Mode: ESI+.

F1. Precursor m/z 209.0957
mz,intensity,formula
56.048,10,
72.045,100,C3H6NO+ loss of C4H11NO2S
73.047,12,
78.972,8,
78.984,32,CH3O2S+ loss of C6H14N2O
85.065,13,C5H9O+ loss of C2H8N2O2S
96.993,15,
98.993,11,
102.036,8,
115.005,16,
120.047,5,
121.051,16,
132.050,9,
149.990,15,
165.165,9,
174.079,10,
192.068,7,
Annotation: Tentative composition C7H17N2O3S+. This scan alone may not settle the call. Eluted at 359 s.

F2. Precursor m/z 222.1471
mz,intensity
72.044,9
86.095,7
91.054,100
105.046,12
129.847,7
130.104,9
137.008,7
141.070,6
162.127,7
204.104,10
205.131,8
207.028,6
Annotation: Small ions: 91.054 C7H7+. Often a marker: 91.054 (benzyl or tropylium); isomers are possible. Formula: undetermined. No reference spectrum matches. Eluted at 600 s.

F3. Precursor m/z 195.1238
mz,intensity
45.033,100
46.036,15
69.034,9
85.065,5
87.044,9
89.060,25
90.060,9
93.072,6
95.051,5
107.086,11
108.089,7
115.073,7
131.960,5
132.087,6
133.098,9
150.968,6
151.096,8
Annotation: Small ions: 89.060 C4H9O2+, 45.033 C2H5O+. Often a marker: 89.060 (polyethylene glycol unit); isomers are possible. Formula: undetermined. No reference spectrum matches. Eluted at 160 s.

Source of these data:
Acquired on: Bruker Daltonics maXis series
Preparation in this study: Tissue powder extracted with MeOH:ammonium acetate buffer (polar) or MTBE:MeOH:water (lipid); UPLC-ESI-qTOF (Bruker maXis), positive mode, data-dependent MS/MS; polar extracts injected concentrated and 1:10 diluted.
Run type: pooled QC
Method: diluted 1:10 injection, positive mode
Study: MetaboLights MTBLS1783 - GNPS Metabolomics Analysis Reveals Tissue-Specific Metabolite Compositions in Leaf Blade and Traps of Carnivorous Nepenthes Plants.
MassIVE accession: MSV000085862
